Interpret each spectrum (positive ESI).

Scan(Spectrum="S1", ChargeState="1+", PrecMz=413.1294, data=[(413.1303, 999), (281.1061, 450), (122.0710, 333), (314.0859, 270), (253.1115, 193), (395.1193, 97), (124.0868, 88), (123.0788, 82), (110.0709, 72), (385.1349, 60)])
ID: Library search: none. Ranked ion formulas (unconfirmed): C17H25N4O4S2+, score 0.27. Mass differences fit H2O to 395.1193, CO to 385.1349. Fragments with one fitting formula: 124.0868 C6H10N3+, 122.0710 C6H8N3+, 110.0709 C5H8N3+. Possible markers: 110.0709 (histidine immonium). RT 213 s.

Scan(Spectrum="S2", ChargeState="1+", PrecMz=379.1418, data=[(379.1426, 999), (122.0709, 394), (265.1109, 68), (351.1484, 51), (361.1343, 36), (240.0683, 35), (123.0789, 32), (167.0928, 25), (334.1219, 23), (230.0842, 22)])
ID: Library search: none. Ranked ion formulas (unconfirmed): C17H23N4O4S+, score 0.57. If right, neutral C17H22N4O4S, [M+H]+. Under C17H23N4O4S+: assigned ions: 351.1484 C16H23N4O3S+, 334.1219 C16H20N3O3S+, 265.1109 C12H17N4OS+, 240.0683 C11H14NO3S+, 230.0842 C10H16NO3S+, 167.0928 C7H11N4O+, 122.0709 C6H8N3+. Mass differences fit CO to 351.1484. RT 213 s.

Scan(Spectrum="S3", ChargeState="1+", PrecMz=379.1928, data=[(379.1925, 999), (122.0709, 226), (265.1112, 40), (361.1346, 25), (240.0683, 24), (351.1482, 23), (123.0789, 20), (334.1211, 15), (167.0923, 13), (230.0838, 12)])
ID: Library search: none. No formula scored well. Fragments with one fitting formula: 167.0923 C7H11N4O+, 122.0709 C6H8N3+. RT 214 s.

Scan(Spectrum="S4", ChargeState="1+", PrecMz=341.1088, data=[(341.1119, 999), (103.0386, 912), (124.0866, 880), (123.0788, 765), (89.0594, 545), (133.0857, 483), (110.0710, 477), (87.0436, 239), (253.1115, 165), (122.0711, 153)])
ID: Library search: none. No formula scored well. Fragments with one fitting formula: 133.0857 C6H13O3+, 124.0866 C6H10N3+, 122.0711 C6H8N3+, 110.0710 C5H8N3+, 103.0386 C4H7O3+, 89.0594 C4H9O2+, 87.0436 C4H7O2+. Possible markers: 133.0857 (polyethylene glycol unit), 110.0710 (histidine immonium), 89.0594 (polyethylene glycol unit). RT 225 s.

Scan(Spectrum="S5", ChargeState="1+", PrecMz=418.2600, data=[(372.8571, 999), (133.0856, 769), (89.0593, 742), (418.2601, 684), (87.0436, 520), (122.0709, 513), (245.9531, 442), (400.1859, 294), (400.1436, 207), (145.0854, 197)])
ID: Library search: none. No formula scored well. Fragments with one fitting formula: 145.0854 C7H13O3+, 133.0856 C6H13O3+, 122.0709 C6H8N3+, 89.0593 C4H9O2+, 87.0436 C4H7O2+. Possible markers: 133.0856 (polyethylene glycol unit), 89.0593 (polyethylene glycol unit). RT 250 s.

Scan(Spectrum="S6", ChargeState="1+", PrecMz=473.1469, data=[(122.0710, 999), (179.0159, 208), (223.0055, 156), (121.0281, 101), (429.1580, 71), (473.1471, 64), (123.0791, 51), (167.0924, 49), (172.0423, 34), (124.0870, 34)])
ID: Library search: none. Ranked ion formulas (unconfirmed): C22H25N4O6S+, score 0.39. Fragments with one fitting formula: 122.0710 C6H8N3+. RT 297 s.

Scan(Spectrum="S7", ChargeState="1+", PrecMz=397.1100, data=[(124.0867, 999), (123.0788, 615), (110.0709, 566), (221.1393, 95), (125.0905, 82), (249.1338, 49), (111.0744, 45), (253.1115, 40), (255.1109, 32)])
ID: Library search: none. No formula scored well. Fragments with one fitting formula: 124.0867 C6H10N3+, 110.0709 C5H8N3+. Possible markers: 110.0709 (histidine immonium). RT 358 s.

Scan(Spectrum="S8", ChargeState="1+", PrecMz=504.2986, data=[(117.0541, 999, "C5H9O3+"), (89.0592, 298, "C4H9O2+ (piece *CCOCCO)"), (133.0854, 294, "C6H13O3+ (piece *CCOCCOCCO)"), (161.0803, 117, "C7H13O4+"), (177.1116, 56, "C8H17O4+ (piece *CCOCCOCCOCCO)"), (87.0435, 41, "C4H7O2+"), (59.0488, 40)])
ID: Likely COC(=O)COCCOCCOCCOCCOCCOCCOCCOCCOCCO (C21H42O12, [M+NH4]+). Likely class: Carboxylic acids and derivatives. RT 407 s.
Structure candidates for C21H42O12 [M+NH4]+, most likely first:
  COC(=O)COCCOCCOCCOCCOCCOCCOCCOCCOCCO 79%
  something else 21%

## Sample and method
Source given for the study: environmental samples
Acquired on: LTQ Orbitrap Elite
Extract: solid phase extraction, PPL 200 mg
Material: bulk seawater dissolved organic matter
Title: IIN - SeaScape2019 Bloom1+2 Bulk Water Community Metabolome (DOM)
